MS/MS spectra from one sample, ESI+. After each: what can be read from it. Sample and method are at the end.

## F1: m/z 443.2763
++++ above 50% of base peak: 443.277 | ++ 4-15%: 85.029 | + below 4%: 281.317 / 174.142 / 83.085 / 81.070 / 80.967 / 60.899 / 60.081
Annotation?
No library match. No formula scored well. Fragments with one fitting formula: 85.029 C4H5O2+, 83.085 C6H11+, 81.070 C6H9+, 60.081 C3H10N+. Elutes at 319 s.

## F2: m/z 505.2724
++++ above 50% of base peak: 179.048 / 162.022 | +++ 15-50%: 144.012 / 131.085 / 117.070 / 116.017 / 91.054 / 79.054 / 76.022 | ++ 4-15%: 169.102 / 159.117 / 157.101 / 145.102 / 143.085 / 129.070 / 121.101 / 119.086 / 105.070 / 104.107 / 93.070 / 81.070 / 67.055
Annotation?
Best ion formula, uncertain: C27H41N2O5S+. Elutes at 336 s.
Assigned peaks: 67.055 C5H7+ | 76.022 C2H6NS+ | 79.054 C6H7+ | 81.070 C6H9+ | 91.054 C7H7+ | 93.070 C7H9+ | 104.107 C5H14NO+ | 105.070 C8H9+ | 116.017 C4H6NOS+ | 117.070 C9H9+ | 119.086 C9H11+ | 121.101 C9H13+ | 129.070 C10H9+ | 131.085 C10H11+ | 143.085 C11H11+ | 144.012 C5H6NO2S+ | 145.102 C11H13+ | 157.101 C12H13+ | 159.117 C12H15+ | 162.022 C5H8NO3S+ | 169.102 C13H13+

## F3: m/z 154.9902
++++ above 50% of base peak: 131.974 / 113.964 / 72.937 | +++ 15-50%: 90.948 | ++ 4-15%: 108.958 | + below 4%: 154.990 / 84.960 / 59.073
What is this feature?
Reads as inorganic or metal-containing ion. Elutes at 328 s.

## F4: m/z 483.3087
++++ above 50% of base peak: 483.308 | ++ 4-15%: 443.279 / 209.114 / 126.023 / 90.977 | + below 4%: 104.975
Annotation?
The ion is C28H44NaO5+. A better scan would help confirm this. Elutes at 328 s.

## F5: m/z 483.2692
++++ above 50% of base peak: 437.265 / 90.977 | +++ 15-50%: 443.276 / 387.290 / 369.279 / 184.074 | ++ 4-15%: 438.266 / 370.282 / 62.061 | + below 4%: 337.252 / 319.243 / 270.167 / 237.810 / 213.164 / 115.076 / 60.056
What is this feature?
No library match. No formula scored well. Mass differences fit CH2O2 to 437.265. Fragments with one fitting formula: 62.061 C2H8NO+. Elutes at 340 s.

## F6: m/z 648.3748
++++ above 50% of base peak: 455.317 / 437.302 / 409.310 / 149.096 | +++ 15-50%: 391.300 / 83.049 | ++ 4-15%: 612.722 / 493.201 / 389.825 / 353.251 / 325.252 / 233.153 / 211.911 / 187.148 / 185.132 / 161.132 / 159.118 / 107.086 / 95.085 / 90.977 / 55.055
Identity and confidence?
C35H54NO10+; most likely C35H50O10 as [M+NH4]+. No structure assigned. Elutes at 322 s.
Assigned peaks: 55.055 C4H7+ | 83.049 C5H7O+ | 95.085 C7H11+ | 107.086 C8H11+ | 149.096 C10H13O+ | 159.118 C12H15+ | 161.132 C12H17+ | 185.132 C14H17+ | 187.148 C14H19+ | 233.153 C15H21O2+ | 325.252 C23H33O+ | 391.300 C28H39O+ | 409.310 C28H41O2+ | 455.317 C29H43O4+

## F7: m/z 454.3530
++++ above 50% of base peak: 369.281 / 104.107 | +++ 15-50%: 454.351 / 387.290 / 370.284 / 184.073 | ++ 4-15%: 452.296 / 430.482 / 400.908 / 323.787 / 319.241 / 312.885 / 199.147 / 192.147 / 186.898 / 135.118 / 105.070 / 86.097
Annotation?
Best ion formula, uncertain: C26H48NO5+. Elutes at 341 s.
Possible structures for C26H44O5 [M+NH4]+ (probability): 3-Dimethoxy-12alpha-hydroxycholanic acid, COC1(OC)CCC2(C)C(CCC3C2CC(O)C2(C)C(C(C)CCC(=O)O)CCC32)C1: 0.08 | COC1CCC2(C)C(C1)CC(OC)C1C2CC(O)C2(C)C(C(C)CCC(=O)O)CCC12: 0.04 | COC1CC2C(C(O)CC3CC(O)CCC32C)C2CCC(C(C)CC(C)C(=O)O)C12C: 0.04 | COC1CC2CC(O)CCC2(C)C2CC(O)C3(C)C(C(C)CC(C)C(=O)O)CCC3C12: 0.04 | other: 0.80
Assigned peaks: 86.097 C5H12N+ | 104.107 C5H14NO+ | 105.070 C8H9+ | 135.118 C10H15+ | 184.073 C9H12O4+• | 199.147 C15H19+ | 387.290 C25H39O3+ loss of CH9NO2 | 454.351 C26H48NO5+ precursor

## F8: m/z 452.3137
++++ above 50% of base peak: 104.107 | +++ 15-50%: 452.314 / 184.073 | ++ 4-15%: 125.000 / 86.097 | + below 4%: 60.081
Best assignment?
C22H47NO6P+; most likely C22H46NO6P as [M+H]+. No structure assigned. Elutes at 329 s.
Assigned peaks: 86.097 C5H12N+ | 104.107 C5H14NO+ | 125.000 C2H6O4P+ | 184.073 C5H15NO4P+ | 452.314 C22H47NO6P+ precursor

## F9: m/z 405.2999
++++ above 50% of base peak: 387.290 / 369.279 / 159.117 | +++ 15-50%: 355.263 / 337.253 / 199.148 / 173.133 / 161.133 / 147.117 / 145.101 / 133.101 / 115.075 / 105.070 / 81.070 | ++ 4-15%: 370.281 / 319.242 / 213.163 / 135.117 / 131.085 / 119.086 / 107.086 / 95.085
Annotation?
[M+H]+ of C25H40O4; probably COC(=O)CCC(C)C1CCC2C3CC(=O)C4CC(O)CCC4(C)C3CCC12C or a near isomer. Class: Steroids and steroid derivatives. Elutes at 331 s.
Possible structures for C25H40O4 [M+H]+ (probability): COC(=O)CCC(C)C1CCC2C3CC(=O)C4CC(O)CCC4(C)C3CCC12C: 0.18 | COC(=O)CCC(C)C1CCC2C3C(=O)CC4CC(O)CCC4(C)C3CCC12C: 0.11 | COC(=O)CCC(C)C1CCC2C3CCC4CC(O)CCC4(C)C34OC4CC12C: 0.06 | COC(=O)CCC(C)C1CCC2C3CCC4COC(=O)CCC4(C)C3CCC12C: 0.03 | COC(=O)CCC(C)C1CCC2C3CCC4CC(=O)CCC4(C)C3CC(O)C12C: 0.03 | other: 0.59
Assigned peaks: 81.070 C6H9+ | 95.085 C7H11+ | 105.070 C8H9+ | 107.086 C8H11+ | 115.075 C6H11O2+ | 119.086 C9H11+ | 131.085 C10H11+ | 133.101 C10H13+ | 135.117 C10H15+ | 145.101 C11H13+ | 147.117 C11H15+ | 159.117 C12H15+ | 161.133 C12H17+ | 173.133 C13H17+ | 199.148 C15H19+ | 213.163 C16H21+ | 319.242 C24H31+ loss of CH10O4 | 337.253 C24H33O+ loss of CH8O3 | 355.263 C24H35O2+ loss of CH6O2 | 369.279 C25H37O2+ loss of 2 H2O | 387.290 C25H39O3+ loss of H2O

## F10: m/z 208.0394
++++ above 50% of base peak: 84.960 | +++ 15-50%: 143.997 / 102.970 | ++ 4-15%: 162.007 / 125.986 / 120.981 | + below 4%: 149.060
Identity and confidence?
Likely calcium adduct ion: CaC7H10N3O2+. Elutes at 324 s.

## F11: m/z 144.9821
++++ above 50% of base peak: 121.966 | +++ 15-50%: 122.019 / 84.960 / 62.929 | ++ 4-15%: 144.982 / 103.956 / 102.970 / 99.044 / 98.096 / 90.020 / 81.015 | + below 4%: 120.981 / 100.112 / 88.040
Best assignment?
Reads as inorganic or metal-containing ion. Elutes at 327 s.

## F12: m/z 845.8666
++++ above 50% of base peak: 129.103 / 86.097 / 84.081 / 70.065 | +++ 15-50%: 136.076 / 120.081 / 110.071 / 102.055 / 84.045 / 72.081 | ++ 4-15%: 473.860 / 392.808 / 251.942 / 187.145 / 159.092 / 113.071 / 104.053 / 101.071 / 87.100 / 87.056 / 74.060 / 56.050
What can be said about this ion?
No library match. No formula scored well. Fragments with one fitting formula: 159.092 C10H11N2+, 136.076 C8H10NO+, 129.103 C6H13N2O+, 120.081 C8H10N+, 113.071 C5H9N2O+, 110.071 C5H8N3+, 102.055 C4H8NO2+, 101.071 C4H9N2O+, 87.056 C3H7N2O+, 86.097 C5H12N+, 84.081 C5H10N+, 84.045 C4H6NO+, 74.060 C3H8NO+, 72.081 C4H10N+, 70.065 C4H8N+, 56.050 C3H6N+. Elutes at 325 s.

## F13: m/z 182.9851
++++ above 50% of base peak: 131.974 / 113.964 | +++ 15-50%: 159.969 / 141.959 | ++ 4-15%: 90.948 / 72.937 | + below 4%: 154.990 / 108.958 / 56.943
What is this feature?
Reads as inorganic or metal-containing ion. Elutes at 338 s.

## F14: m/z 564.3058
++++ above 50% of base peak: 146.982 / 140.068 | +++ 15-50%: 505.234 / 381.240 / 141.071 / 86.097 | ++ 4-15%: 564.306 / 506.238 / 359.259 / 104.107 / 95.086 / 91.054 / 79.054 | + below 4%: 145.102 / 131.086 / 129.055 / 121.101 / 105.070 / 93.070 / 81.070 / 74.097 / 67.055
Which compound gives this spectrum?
Probably LPC 20:5, C28H48NO7P, as [M+Na]+. Elutes at 340 s.
Assigned peaks: 79.054 C6H7+ | 86.097 C5H12N+ | 91.054 C7H7+ | 95.086 C7H11+ | 104.107 C5H14NO+ | 140.068 C5H11NNaO2+ | 146.982 C2H5NaO4P+ | 359.259 C23H35O3+ | 505.234 C25H39NaO7P+ loss of C3H9N | 564.306 C28H48NNaO7P+ precursor

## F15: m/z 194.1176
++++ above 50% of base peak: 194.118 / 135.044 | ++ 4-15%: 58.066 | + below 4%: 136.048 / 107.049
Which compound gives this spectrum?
[M]+ of C11H16NO2; best candidate, uncertain: (4-carboxyphenyl)methyl-trimethylazanium, C[N+](C)(C)Cc1ccc(C(=O)O)cc1. Elutes at 341 s.
Possible structures for C11H16NO2 [M]+ (probability): (4-carboxyphenyl)methyl-trimethylazanium, C[N+](C)(C)Cc1ccc(C(=O)O)cc1: 0.58 | (3-carboxyphenyl)methyl-trimethylazanium, C[N+](C)(C)Cc1cccc(C(=O)O)c1: 0.06 | other: 0.36
Assigned peaks: 58.066 C3H8N+ | 107.049 C7H7O+ loss of C4H9NO | 135.044 C8H7O2+ loss of C3H9N | 194.118 C11H16NO2+ precursor

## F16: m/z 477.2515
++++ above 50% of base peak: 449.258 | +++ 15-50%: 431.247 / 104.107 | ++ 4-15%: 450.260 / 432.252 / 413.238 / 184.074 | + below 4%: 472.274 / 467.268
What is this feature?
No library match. No formula scored well. Mass differences fit CO to 449.258, CH2O2 to 431.247. Fragments with one fitting formula: 104.107 C5H14NO+. Elutes at 339 s.

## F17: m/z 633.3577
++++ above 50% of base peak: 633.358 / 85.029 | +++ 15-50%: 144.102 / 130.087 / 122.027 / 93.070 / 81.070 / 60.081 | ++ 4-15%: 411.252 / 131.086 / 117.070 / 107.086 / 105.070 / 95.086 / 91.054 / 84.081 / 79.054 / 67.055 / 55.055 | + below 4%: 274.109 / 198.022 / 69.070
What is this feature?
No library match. Tentative formulas, best first: C34H53N2O7S+ (97% of fragment height). Fragments with one fitting formula: 144.102 C7H14NO2+, 131.086 C10H11+, 130.087 C6H12NO2+, 105.070 C8H9+, 95.086 C7H11+, 93.070 C7H9+, 91.054 C7H7+, 85.029 C4H5O2+, 84.081 C5H10N+, 81.070 C6H9+, 79.054 C6H7+, 67.055 C5H7+, 60.081 C3H10N+. Elutes at 339 s.

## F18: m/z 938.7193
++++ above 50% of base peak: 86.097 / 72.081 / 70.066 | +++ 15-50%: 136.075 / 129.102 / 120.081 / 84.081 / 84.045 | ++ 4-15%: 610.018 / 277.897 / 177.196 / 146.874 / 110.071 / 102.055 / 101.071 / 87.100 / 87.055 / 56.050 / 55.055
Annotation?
Best ion formula, uncertain: C52H92N9O6+. Another ion of the same compound would help confirm this. Elutes at 333 s.
Assigned peaks: 55.055 C4H7+ | 56.050 C3H6N+ | 70.066 C4H8N+ | 72.081 C4H10N+ | 84.045 C4H6NO+ | 84.081 C5H10N+ | 86.097 C5H12N+ | 87.055 C3H7N2O+ | 101.071 C4H9N2O+ | 102.055 C4H8NO2+ | 110.071 C5H8N3+ | 120.081 C8H10N+ | 129.102 C6H13N2O+ | 136.075 C8H10NO+

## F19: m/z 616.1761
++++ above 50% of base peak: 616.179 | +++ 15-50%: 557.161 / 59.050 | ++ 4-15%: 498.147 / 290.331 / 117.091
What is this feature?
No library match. No formula scored well. Fragments with one fitting formula: 117.091 C6H13O2+, 59.050 C3H7O+. Elutes at 325 s.

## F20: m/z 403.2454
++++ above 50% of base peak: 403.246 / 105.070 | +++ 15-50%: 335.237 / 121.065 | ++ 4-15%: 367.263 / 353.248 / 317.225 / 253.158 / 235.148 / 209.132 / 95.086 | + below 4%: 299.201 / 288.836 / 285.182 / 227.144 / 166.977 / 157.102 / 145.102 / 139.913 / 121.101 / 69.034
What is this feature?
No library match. No formula scored well. Fragments with one fitting formula: 157.102 C12H13+, 145.102 C11H13+, 121.101 C9H13+, 121.065 C8H9O+, 105.070 C8H9+, 95.086 C7H11+, 69.034 C4H5O+. Elutes at 319 s.

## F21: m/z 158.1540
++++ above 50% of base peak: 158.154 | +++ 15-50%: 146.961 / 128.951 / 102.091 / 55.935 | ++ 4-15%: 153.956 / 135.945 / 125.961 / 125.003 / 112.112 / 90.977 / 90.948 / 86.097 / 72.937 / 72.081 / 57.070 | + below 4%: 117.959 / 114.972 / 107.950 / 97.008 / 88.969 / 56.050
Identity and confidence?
C9H20NO+; most likely C9H19NO as [M+H]+. No structure assigned. Elutes at 334 s.

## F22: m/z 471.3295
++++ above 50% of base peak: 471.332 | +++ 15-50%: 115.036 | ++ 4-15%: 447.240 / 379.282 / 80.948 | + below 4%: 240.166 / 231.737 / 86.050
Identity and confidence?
C24H48NaO7+; most likely C24H48O7 as [M+Na]+. No structure assigned. A better scan would help confirm this. Elutes at 322 s.
Assigned peaks: 115.036 C3H8NaO3+ | 379.282 C21H40NaO4+ loss of C3H8O3 | 471.332 C24H48NaO7+ precursor
